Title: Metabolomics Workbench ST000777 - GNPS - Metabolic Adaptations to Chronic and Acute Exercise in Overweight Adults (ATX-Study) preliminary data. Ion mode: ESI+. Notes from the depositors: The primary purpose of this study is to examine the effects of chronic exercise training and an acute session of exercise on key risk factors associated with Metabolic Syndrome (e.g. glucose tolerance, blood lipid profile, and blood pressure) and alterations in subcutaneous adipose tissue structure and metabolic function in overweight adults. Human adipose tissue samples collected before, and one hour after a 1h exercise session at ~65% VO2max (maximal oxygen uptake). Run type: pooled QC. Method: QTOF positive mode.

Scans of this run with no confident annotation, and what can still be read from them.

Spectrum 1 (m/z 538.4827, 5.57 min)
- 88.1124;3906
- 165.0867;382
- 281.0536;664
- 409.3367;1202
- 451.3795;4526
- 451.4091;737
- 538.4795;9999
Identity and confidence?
Candidate ion formulas, none certain: C33H64NO4+ (score 0.58, explains 55%). Under C33H64NO4+: fragments: 451.3795 C28H51O4+, 88.1124 C5H14N+.

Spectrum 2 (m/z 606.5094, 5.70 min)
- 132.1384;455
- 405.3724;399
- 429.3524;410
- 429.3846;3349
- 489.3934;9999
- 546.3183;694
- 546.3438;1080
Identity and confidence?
Not annotated.

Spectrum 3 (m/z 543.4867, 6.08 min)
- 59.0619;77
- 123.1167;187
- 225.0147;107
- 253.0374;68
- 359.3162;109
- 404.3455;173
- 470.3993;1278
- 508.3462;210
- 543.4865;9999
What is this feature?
Fragments with one fitting formula: 123.1167 C9H15+. Candidate ion formulas, none certain: C35H63N2O2+ (score 0.27, explains 43%).

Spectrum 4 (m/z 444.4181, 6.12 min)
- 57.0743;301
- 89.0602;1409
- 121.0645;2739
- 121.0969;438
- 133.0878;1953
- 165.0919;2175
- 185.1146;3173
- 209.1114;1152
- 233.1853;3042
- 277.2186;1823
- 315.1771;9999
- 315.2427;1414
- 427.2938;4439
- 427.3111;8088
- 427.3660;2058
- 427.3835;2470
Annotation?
Fragments with one fitting formula: 165.0919 C10H13O2+, 89.0602 C4H9O2+.

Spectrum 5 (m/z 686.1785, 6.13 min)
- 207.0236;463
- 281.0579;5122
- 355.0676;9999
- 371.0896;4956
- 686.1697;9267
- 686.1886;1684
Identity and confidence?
Reads as siloxane background ion. This scan alone may not settle the call. (p = 0.91)

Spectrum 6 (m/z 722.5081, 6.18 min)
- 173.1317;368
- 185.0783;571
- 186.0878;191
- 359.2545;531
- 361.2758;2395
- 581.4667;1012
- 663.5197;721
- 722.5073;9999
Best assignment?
Ion formula probably C41H73NO7P+. (p = 0.61).
Annotated peaks: m/z 173.1317 C13H17+ | m/z 581.4667 C35H66O4P+ | m/z 722.5073 C41H73NO7P+ precursor

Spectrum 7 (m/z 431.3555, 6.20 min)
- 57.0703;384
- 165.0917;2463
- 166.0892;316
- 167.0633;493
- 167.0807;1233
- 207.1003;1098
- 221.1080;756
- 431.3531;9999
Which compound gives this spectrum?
Fragments with one fitting formula: 165.0917 C10H13O2+, 57.0703 C4H9+.

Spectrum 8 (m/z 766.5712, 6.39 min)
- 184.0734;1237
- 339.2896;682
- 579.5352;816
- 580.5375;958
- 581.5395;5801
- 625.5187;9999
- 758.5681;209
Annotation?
Ion formula probably C44H81NO7P+. (p = 0.62).
Annotated peaks: m/z 184.0734 C5H15NO4P+ | m/z 339.2896 C21H39O3+ | m/z 579.5352 C37H71O4+

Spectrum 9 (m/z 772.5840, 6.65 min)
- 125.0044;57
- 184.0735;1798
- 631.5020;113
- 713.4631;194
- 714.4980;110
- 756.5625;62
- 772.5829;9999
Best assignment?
Ion formula probably C43H83NO8P+. Likely class: Glycerophospholipids. (p = 0.88).
Annotated peaks: m/z 184.0735 C5H15NO4P+ | m/z 772.5829 C43H83NO8P+ precursor

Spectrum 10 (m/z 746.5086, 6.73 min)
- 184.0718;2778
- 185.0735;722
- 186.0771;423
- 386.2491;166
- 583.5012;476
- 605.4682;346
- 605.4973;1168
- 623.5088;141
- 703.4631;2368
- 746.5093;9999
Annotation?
The ion is C41H74NNaO7P+. This ion alone may not settle the call.

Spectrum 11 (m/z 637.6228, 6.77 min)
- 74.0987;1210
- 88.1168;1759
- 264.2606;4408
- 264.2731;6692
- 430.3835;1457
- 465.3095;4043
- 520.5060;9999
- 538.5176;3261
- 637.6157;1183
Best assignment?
Likely formula C40H77NO3 ([M+NH4]+, ion C40H81N2O3+).

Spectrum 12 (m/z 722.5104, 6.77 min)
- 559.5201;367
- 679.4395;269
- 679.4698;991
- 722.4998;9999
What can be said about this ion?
Probably PE O-34:3, C39H74NO7P, as [M+Na]+. This ion alone may not settle the call. (p = 0.85).
Annotated peaks: m/z 559.5201 C34H72O3P+ | m/z 679.4698 C37H69NaO7P+

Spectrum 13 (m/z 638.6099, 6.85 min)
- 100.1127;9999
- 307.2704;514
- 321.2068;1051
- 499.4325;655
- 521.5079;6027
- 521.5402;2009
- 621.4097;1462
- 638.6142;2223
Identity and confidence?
Fragments with one fitting formula: 100.1127 C6H14N+. Candidate ion formulas, none certain: C40H80NO4+ (score 0.26, explains 62%).

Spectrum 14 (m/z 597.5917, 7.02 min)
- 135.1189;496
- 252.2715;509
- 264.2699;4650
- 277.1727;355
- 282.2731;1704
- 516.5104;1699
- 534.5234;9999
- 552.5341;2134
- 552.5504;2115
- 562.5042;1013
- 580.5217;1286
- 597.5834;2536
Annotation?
Probably Cer 37:1;O2, C37H73NO3, as [M+NH4]+. (p = 0.80).
Annotated peaks: m/z 264.2699 C18H34N+ | m/z 534.5234 C35H68NO2+ | m/z 552.5341 C35H70NO3+

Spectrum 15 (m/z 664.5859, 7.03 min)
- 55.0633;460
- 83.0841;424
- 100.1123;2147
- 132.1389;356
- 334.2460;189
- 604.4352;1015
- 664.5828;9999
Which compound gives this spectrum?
Fragments with one fitting formula: 132.1389 C7H18NO+, 100.1123 C6H14N+.

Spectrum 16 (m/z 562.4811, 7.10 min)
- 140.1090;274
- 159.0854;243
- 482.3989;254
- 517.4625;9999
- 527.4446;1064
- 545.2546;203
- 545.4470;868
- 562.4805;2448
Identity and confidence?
Ion formula probably C35H64NO4+. (p = 0.76).
Chance of each structure for C35H60O4 [M+NH4]+: CC(C)CCCC1(C)C(CCC(C)C)CC2(CCC(C)C)C(=O)C1(C(=O)C(C)C)C(=O)C(CCC(C)C)=C2O, p=0.17 | something else, p=0.83
Annotated peaks: m/z 517.4625 C34H61O3+ | m/z 527.4446 C35H59O3+ | m/z 562.4805 C35H64NO4+ precursor
